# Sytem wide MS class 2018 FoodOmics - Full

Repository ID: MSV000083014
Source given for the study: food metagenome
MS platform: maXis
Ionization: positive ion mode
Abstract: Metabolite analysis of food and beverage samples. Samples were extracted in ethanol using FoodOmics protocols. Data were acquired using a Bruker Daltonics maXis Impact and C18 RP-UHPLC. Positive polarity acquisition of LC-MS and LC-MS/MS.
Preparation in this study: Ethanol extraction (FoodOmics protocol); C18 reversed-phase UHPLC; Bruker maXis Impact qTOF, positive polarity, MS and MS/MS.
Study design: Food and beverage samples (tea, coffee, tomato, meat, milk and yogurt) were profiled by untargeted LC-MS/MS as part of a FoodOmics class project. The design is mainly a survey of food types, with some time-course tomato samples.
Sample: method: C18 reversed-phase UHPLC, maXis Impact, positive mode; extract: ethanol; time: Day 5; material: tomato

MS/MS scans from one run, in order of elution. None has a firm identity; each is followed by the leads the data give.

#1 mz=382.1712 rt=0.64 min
• 90.0555  18.1 = C3H8NO2+
• 103.0775  5.8
• 116.0338  4.2 = C4H6NO3+
• 124.0754  5.3 = C7H10NO+
• 142.0863  7.2 = C7H12NO2+
• 184.0964  20.5
• 202.1068  30.0
• 203.0554  5.3 = C8H11O6+
• 220.1188  100.0 = C9H18NO5+
• 252.0738  10.7 = C8H14NO8+
Annotation?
Tentatively CC(C)(COC1OC(CO)C(O)C(O)C1O)C(O)C(=O)NCCC(=O)O or a related isomer (C15H27NO10, [M+H]+). Likely class: Fatty Acyls.
Structure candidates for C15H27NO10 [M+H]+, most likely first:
CC(C)(COC1OC(CO)C(O)C(O)C1O)C(O)C(=O)NCCC(=O)O (0.24)
not listed (0.76)

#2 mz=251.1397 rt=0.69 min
• 117.0344  13.1 = C8H5O+
• 135.0452  33.8 = C8H7O2+ (*C=Cc1ccc(O)c(O)c1)
• 145.0282  18.2
• 163.0398  100.0 = C9H7O3+ caffeoyl acylium
• 164.0419  9.2
Which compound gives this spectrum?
Likely Caffeoyl putrescin, NCCCCNC(=O)C=Cc1ccc(O)c(O)c1 (C13H18N2O3, [M+H]+). Likely class: Cinnamic acids and derivatives.
Structure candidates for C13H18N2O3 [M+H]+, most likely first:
Caffeoyl putrescin, NCCCCNC(=O)C=Cc1ccc(O)c(O)c1 (0.88)
not listed (0.12)

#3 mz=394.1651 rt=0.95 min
• 84.0457  6.4 = C4H6NO+
• 116.0168  32.8 = C4H6NOS+
• 127.0584  8.3 = C7H11S+
• 130.0499  7.7 = C5H8NO3+
• 144.0115  35.0 = C5H6NO2S+
• 145.0678  32.6
• 162.0222  100.0 = C5H8NO3S+
• 163.0244  7.2
• 248.0960  19.3 = C10H18NO4S+
• 319.1341  12.1 = C13H23N2O5S+ (C2H5NO2 lost)
Best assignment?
Tentatively CCCC(O)CSCC(NC(=O)CCC(N)C(=O)O)C(=O)NCC(=O)O or a related isomer (C15H27N3O7S, [M+H]+). Likely class: Carboxylic acids and derivatives.
Structure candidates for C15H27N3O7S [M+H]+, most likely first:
NC(CCC(=O)NC(CSCCCCCO)C(=O)NCC(=O)O)C(=O)O (0.09)
CC(C)(CCO)SCC(NC(=O)CCC(N)C(=O)O)C(=O)NCC(=O)O (0.09)
CCCC(O)CSCC(NC(=O)CCC(N)C(=O)O)C(=O)NCC(=O)O (0.05)
not listed (0.77)

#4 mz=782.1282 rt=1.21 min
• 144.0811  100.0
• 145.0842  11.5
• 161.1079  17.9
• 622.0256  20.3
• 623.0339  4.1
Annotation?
By mass alone: 161.1079 C10H13N2+, 144.0811 C10H10N+. No formula scored well. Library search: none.

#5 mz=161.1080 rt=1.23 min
• 91.0538  6.7 = C7H7+ (C3H6N2 lost)
• 115.0551  20.4 = C9H7+ (CH6N2 lost)
• 117.0690  24.4
• 118.0707  5.0
• 128.0507  6.8
• 142.0658  7.8
• 143.0742  51.4 = C10H9N+•
• 144.0814  100.0 = C10H10N+ (NH3 lost)
• 145.0845  14.4
• 155.0600  11.1
Which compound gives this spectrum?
Likely Tryptamine, NCCc1c[nH]c2ccccc12 (C10H12N2, [M+H]+). Likely class: Indoles and derivatives.
Structure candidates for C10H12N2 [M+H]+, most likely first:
Tryptamine, NCCc1c[nH]c2ccccc12 (0.83)
not listed (0.17)

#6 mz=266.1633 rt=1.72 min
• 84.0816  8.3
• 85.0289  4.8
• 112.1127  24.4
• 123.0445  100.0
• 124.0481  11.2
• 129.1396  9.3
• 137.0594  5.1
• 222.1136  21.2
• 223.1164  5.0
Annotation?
By mass alone: 129.1396 C7H17N2+, 112.1127 C7H14N+, 84.0816 C5H10N+. No formula scored well. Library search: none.

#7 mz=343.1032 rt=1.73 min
• 117.0347  6.1 = C8H5O+
• 135.0440  14.6 = C8H7O2+
• 145.0286  12.7 = C9H5O2+
• 163.0397  100.0 = C9H7O3+
• 164.0443  4.3
Which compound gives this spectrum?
Tentatively Caffeic acid hexoside, O=C(C=Cc1ccc(O)c(O)c1)OC1OC(CO)C(O)C(O)C1O or a related isomer (C15H18O9, [M+H]+). Likely class: Cinnamic acids and derivatives.
Structure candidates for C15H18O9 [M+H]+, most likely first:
Caffeic acid hexoside, O=C(C=Cc1ccc(O)c(O)c1)OC1OC(CO)C(O)C(O)C1O (0.60)
Caffeic acid 3-glucoside, O=C(O)C=Cc1ccc(O)c(OC2OC(CO)C(O)C(O)C2O)c1 (0.04)
not listed (0.36)

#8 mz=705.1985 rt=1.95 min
• 185.0417  17.0 = C6H10NaO5+
• 187.0382  8.2 = C9H8NaO3+
• 347.1320  4.1 = C13H24NaO9+
• 349.0909  100.0 = C15H18NaO8+
• 350.0940  10.5
• 351.0972  4.8
• 379.0975  13.6
Best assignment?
Tentative composition C31H38NaO17+.

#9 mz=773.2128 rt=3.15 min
• 207.1392  4.9 = C13H19O2+
• 303.0496  69.6 = C15H11O7+
• 304.0572  11.8 = C15H12O7+•
• 397.1473  100.0 = C26H21O4+
• 398.1510  17.5
• 399.1689  5.4 = C19H27O9+
• 465.1034  25.3 = C21H21O12+
• 466.1042  6.4
Best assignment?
Tentative composition C33H41O21+.
Structure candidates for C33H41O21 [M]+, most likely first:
Delphinidin 3-robinobioside-5-glucoside, CC1OC(OCC2OC(Oc3cc4c(OC5OC(CO)C(O)C(O)C5O)cc(O)cc4[o+]c3-c3cc(O)c(O)c(O)c3)C(O)C(O)C2O)C(O)C(O)C1O (0.07)
CC1OC(OCC2OC(Oc3cc4c(O)cc(O)cc4[o+]c3-c3cc(O)c(O)c(OC4OC(CO)C(O)C(O)C4O)c3)C(O)C(O)C2O)C(O)C(O)C1O (0.03)
not listed (0.90)

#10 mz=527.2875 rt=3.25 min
• 134.0826  7.2 = C5H12NO3+
• 140.0700  8.4
• 201.0557  8.9 = C12H9O3+
• 265.0902  7.4
• 293.0818  12.6 = C18H13O4+
• 294.0841  9.1
• 307.0988  24.5 = C19H15O4+
• 325.1075  100.0 = C19H17O5+
• 326.1120  20.6
• 439.1860  11.3 = C24H27N2O6+ (C4H12N2 lost)
Best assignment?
Tentative composition C28H39N4O6+.
Structure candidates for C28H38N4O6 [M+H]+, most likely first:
COc1cc(C2Oc3c(OC)cc(C=CC(=O)NCCCCN)cc3C2C(=O)NCCCCN)ccc1O (in silico) (0.19)
not listed (0.81)

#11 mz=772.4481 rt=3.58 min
• 253.1975  6.8 = C19H25+
• 590.3699  15.6 = C33H52NO8+
• 591.3715  7.4
• 592.3845  21.1
• 752.4197  13.6
• 754.4380  100.0 = C39H64NO13+ (H2O lost)
• 755.4396  41.4
• 756.4493  13.4
• 770.4296  26.5
• 772.4494  14.8 = precursor
What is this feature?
Tentative composition C39H66NO14+.

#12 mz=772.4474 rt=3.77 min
• 255.2114  6.1 = C19H27+
• 435.2736  8.3 = C25H39O6+
• 592.3853  38.3 = C33H54NO8+
• 593.3894  14.1
• 754.4368  100.0 = C39H64NO13+ (H2O lost)
• 755.4412  46.8
• 756.4446  11.2
• 772.4454  36.8 = precursor
Annotation?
Likely formula C39H65NO14 ([M+H]+, ion C39H66NO14+). Likely class: Steroids and steroid derivatives.

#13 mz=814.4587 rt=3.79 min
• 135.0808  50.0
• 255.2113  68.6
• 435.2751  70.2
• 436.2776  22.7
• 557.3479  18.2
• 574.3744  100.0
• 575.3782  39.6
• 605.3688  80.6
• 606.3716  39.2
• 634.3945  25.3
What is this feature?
Precursor loses C6H12O6 to 634.3945. No formula scored well. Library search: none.

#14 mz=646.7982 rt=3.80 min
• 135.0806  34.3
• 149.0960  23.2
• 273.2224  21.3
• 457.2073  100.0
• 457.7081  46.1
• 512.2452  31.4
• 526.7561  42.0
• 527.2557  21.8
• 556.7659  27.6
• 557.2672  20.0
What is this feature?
No formula scored well. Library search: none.

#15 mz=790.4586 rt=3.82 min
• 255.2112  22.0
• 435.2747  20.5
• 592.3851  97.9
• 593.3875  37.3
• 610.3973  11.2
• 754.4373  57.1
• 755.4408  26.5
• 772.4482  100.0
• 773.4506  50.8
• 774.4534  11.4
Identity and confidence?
Precursor loses H2O to 772.4482, 2 H2O to 754.4373, C6H12O6 to 610.3973. No formula scored well. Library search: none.

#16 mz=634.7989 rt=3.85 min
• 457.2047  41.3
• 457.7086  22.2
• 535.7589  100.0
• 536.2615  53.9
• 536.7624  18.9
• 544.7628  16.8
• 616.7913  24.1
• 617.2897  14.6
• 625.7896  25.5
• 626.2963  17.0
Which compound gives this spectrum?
Precursor loses H2O to 616.7913. No formula scored well. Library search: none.

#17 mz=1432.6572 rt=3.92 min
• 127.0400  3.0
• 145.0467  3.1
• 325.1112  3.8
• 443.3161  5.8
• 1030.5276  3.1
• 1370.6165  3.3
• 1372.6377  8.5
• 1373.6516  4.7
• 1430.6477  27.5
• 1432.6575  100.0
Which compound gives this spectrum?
Precursor loses C2H4O2 to 1372.6377. By mass alone: 127.0400 C6H7O3+. No formula scored well. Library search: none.

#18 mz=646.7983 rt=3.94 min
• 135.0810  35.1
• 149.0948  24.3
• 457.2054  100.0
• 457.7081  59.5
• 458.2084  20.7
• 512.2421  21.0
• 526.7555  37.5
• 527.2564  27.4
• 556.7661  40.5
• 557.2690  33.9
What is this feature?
No formula scored well. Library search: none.

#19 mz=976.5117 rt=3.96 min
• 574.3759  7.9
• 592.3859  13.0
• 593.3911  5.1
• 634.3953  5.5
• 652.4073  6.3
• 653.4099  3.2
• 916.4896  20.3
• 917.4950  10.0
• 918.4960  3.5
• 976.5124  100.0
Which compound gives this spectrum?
Precursor loses C2H4O2 to 916.4896, C12H20O10 to 652.4073. No formula scored well. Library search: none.

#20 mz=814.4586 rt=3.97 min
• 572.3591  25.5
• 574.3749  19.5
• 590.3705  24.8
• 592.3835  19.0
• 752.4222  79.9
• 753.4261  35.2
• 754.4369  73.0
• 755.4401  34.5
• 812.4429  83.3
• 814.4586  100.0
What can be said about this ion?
Precursor loses C2H4O2 to 754.4369. No formula scored well. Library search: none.

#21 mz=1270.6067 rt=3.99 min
• 1030.5226  3.5 = C50H80NO21+
• 1031.5245  1.6
• 1048.5337  2.4 = C50H82NO22+
• 1090.5444  4.0 = C52H84NO23+
• 1091.5470  2.1
• 1210.5865  20.0 = C56H92NO27+ (C2H4O2 lost)
• 1211.5898  11.5
• 1212.5930  4.5
• 1268.5925  3.6
• 1270.6077  100.0 = precursor
Annotation?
Likely formula C58H95NO29 ([M+H]+, ion C58H96NO29+). Likely class: Steroids and steroid derivatives.
Structure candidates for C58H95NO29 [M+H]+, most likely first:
Esculeoside A, CC(=O)OC1CC(COC2OC(CO)C(O)C(O)C2O)CNC12OC1CC3C4CCC5CC(OC6OC(CO)C(OC7OC(CO)C(O)C(OC8OCC(O)C(O)C8O)C7OC7OC(CO)C(O)C(O)C7O)C(O)C6O)CCC5(C)C4CCC3(C)C1C2C (0.47)
CC(=O)OC1C(OC2OC(CO)C(O)C(O)C2O)C(C)CNC12OC1CC3C4CCC5CC(OC6OC(CO)C(OC7OC(CO)C(O)C(OC8OCC(O)C(O)C8O)C7OC7OC(CO)C(O)C(O)C7O)C(O)C6O)CCC5(C)C4CCC3(C)C1C2C (0.09)
CC(=O)OC1CC(COC2OC(CO)C(O)C(O)C2O)CNC12OC1CC3C4CCC5CC(OC6OC(CO)C(OC7OC(CO)C(OC8OCC(O)C(O)C8O)C(O)C7OC7OC(CO)C(O)C(O)C7O)C(O)C6O)CCC5(C)C4CCC3(C)C1C2C (0.09)
CC(=O)OC1CC(COC2OC(CO)C(O)C(O)C2O)CNC12OC1CC3C4CCC5CC(OC6OC(CO)C(OC7OC(CO)C(O)C(O)C7OC7OC(CO)C(O)C(OC8OCC(O)C(O)C8O)C7O)C(O)C6O)CCC5(C)C4CCC3(C)C1C2C (0.06)
not listed (0.29)

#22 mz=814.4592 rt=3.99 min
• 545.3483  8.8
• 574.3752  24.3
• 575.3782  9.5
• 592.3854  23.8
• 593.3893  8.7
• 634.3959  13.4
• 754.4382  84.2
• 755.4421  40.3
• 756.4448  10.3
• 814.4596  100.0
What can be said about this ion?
Precursor loses C2H4O2 to 754.4382, C6H12O6 to 634.3959. No formula scored well. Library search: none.

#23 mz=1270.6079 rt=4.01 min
• 1030.5226  5.8 = C50H80NO21+
• 1031.5253  3.0 = C47H83O24+
• 1048.5339  4.3 = C50H82NO22+
• 1049.5360  2.0
• 1090.5431  5.3 = C52H84NO23+
• 1091.5459  2.9
• 1210.5863  27.7 = C56H92NO27+ (C2H4O2 lost)
• 1211.5902  16.2
• 1212.5927  6.4
• 1270.6077  100.0 = precursor
What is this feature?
Likely formula C58H95NO29 ([M+H]+, ion C58H96NO29+). Likely class: Steroids and steroid derivatives.
Structure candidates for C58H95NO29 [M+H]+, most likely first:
Esculeoside A, CC(=O)OC1CC(COC2OC(CO)C(O)C(O)C2O)CNC12OC1CC3C4CCC5CC(OC6OC(CO)C(OC7OC(CO)C(O)C(OC8OCC(O)C(O)C8O)C7OC7OC(CO)C(O)C(O)C7O)C(O)C6O)CCC5(C)C4CCC3(C)C1C2C (0.47)
CC(=O)OC1C(OC2OC(CO)C(O)C(O)C2O)C(C)CNC12OC1CC3C4CCC5CC(OC6OC(CO)C(OC7OC(CO)C(O)C(OC8OCC(O)C(O)C8O)C7OC7OC(CO)C(O)C(O)C7O)C(O)C6O)CCC5(C)C4CCC3(C)C1C2C (0.09)
CC(=O)OC1CC(COC2OC(CO)C(O)C(O)C2O)CNC12OC1CC3C4CCC5CC(OC6OC(CO)C(OC7OC(CO)C(OC8OCC(O)C(O)C8O)C(O)C7OC7OC(CO)C(O)C(O)C7O)C(O)C6O)CCC5(C)C4CCC3(C)C1C2C (0.09)
CC(=O)OC1CC(COC2OC(CO)C(O)C(O)C2O)CNC12OC1CC3C4CCC5CC(OC6OC(CO)C(OC7OC(CO)C(O)C(O)C7OC7OC(CO)C(O)C(OC8OCC(O)C(O)C8O)C7O)C(O)C6O)CCC5(C)C4CCC3(C)C1C2C (0.06)
not listed (0.29)

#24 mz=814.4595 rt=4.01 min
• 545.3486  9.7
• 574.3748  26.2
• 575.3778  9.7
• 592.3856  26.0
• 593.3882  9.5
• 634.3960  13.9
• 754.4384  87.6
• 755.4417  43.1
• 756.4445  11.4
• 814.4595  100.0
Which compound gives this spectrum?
Precursor loses C2H4O2 to 754.4384, C6H12O6 to 634.3960. No formula scored well. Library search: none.

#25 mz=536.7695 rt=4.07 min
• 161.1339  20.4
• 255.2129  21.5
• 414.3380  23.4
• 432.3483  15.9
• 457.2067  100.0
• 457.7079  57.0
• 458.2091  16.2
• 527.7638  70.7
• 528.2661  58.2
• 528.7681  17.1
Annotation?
By mass alone: 161.1339 C12H17+. No formula scored well. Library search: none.

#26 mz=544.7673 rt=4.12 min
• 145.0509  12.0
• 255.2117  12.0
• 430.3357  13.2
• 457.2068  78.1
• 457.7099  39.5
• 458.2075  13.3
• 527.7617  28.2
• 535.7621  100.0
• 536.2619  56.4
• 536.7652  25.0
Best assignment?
No formula scored well. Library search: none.

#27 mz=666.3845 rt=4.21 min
• 196.0948  9.7
• 210.1141  9.6 = C11H16NO3+
• 255.2113  43.4 = C19H27+
• 273.2201  19.0
• 435.2750  27.7 = C25H39O6+
• 436.2799  10.1
• 606.3649  100.0 = C33H52NO9+ (C2H4O2 lost)
• 607.3695  34.6
• 648.3754  12.5 = C35H54NO10+ (H2O lost)
• 666.3852  52.3 = precursor
Which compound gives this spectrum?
Tentative composition C35H56NO11+.
Structure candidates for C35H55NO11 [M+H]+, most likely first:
CC(=O)OC1CC(C(=O)O)CNC12OC1CC3C4CCC5CC(OC6OC(CO)C(O)C(O)C6O)CCC5(C)C4CCC3(C)C1C2C (in silico) (0.11)
not listed (0.89)

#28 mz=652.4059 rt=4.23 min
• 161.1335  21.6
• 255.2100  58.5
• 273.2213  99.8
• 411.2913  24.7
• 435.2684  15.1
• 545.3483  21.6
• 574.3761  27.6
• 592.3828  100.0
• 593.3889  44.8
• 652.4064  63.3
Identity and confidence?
Likely formula C35H57NO10 ([M+H]+, ion C35H58NO10+).

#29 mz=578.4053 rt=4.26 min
• 147.1184  5.0 = C11H15+
• 161.1324  4.2 = C12H17+
• 255.2122  20.6 = C19H27+
• 256.2153  7.6
• 414.3401  4.6 = C27H44NO2+
• 435.2742  14.1 = C25H39O6+
• 474.3614  4.6 = C29H48NO4+
• 560.3898  7.6
• 576.3882  21.0
• 578.4047  100.0 = precursor
Annotation?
Ion formula C33H56NO7+; adduct and structure open. Likely class: Steroids and steroid derivatives.

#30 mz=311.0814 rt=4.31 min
• 92.0506  7.4 = C6H6N+ (*c1ccc(N)cc1)
• 108.0450  34.7 = C6H6NO+
• 154.0618  11.1 = C6H8N3O2+ (*Nc1cc(OC)nc(OC)n1)
• 156.0117  41.4 = C6H6NO2S+ (*S(=O)(=O)c1ccc(N)cc1)
• 156.0774  100.0 = C6H10N3O2+ (*Nc1cc(OC)nc(OC)n1)
• 157.0790  7.3
• 173.0594  9.1
• 218.0244  9.1 = C6H8N3O4S+ (*S(=O)(=O)Nc1cc(OC)nc(OC)n1)
• 245.1040  11.3 = C12H13N4O2+ (H2O2S lost)
• 311.0809  24.2 = precursor
Best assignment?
Likely Sulfadimethoxine, COc1cc(NS(=O)(=O)c2ccc(N)cc2)nc(OC)n1 (C12H14N4O4S, [M+H]+). Likely class: Benzene and substituted derivatives.
Structure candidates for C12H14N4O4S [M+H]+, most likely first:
Sulfadimethoxine, COc1cc(NS(=O)(=O)c2ccc(N)cc2)nc(OC)n1 (0.79)
sulphamoprine, COc1cc(OC)nc(NS(=O)(=O)c2ccc(N)cc2)n1 (0.09)
Sulfadoxine, COc1ncnc(NS(=O)(=O)c2ccc(N)cc2)c1OC (0.05)
not listed (0.07)

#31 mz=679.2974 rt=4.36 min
• 166.0874  31.9 = C9H12NO2+
• 204.0659  20.0 = C11H10NO3+
• 325.1198  45.3 = C18H17N2O4+
• 337.1189  100.0 = C19H17N2O4+
• 338.1220  26.6
• 464.2193  36.5 = C26H30N3O5+
• 490.1975  70.3 = C27H28N3O6+
• 491.2012  31.4
• 522.2229  28.0
• 647.2722  21.3 = C34H39N4O9+ (CH4O lost)
What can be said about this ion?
Tentatively Hv-NCC-1, COC(=O)C1C(=O)c2c([nH]c(Cc3[nH]c(C=O)c(C)c3CCO)c2C)C1c1[nH]c(CC2NC(=O)C(C(O)CO)=C2C)c(C)c1CCC(=O)O (C35H42N4O10, [M+H]+). Likely class: Tetrapyrroles and derivatives.
Structure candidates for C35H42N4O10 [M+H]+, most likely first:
Hv-NCC-1, COC(=O)C1C(=O)c2c([nH]c(Cc3[nH]c(C=O)c(C)c3CCO)c2C)C1c1[nH]c(CC2NC(=O)C(C(O)CO)=C2C)c(C)c1CCC(=O)O (0.68)
not listed (0.32)

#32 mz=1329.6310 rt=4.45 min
• 145.0503  14.8 = C6H9O4+
• 163.0607  24.0 = C6H11O5+
• 295.1024  24.6 = C11H19O9+
• 325.1139  14.7 = C12H21O10+
• 399.3257  16.6 = C27H43O2+
• 415.3206  33.5 = C27H43O3+
• 417.3372  100.0 = C27H45O3+
• 418.3400  30.2
• 579.3884  36.3
• 580.3932  12.6
What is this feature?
Tentative composition C61H101O31+.

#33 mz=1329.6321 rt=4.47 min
• 145.0497  13.6 = C6H9O4+
• 163.0604  19.6 = C6H11O5+
• 295.1029  19.0 = C11H19O9+
• 325.1128  16.2 = C12H21O10+
• 399.3245  11.5
• 415.3222  14.9 = C27H43O3+
• 417.3368  100.0 = C27H45O3+
• 418.3394  28.8
• 579.3912  30.6
• 580.3929  15.5
Identity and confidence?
Tentative composition C61H101O31+.

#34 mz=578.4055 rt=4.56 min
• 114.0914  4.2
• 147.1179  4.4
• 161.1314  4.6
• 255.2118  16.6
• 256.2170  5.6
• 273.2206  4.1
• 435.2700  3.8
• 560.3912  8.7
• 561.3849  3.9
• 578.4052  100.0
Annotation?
Tentative composition C33H56NO7+. This spectrum alone may not be enough to confirm it.
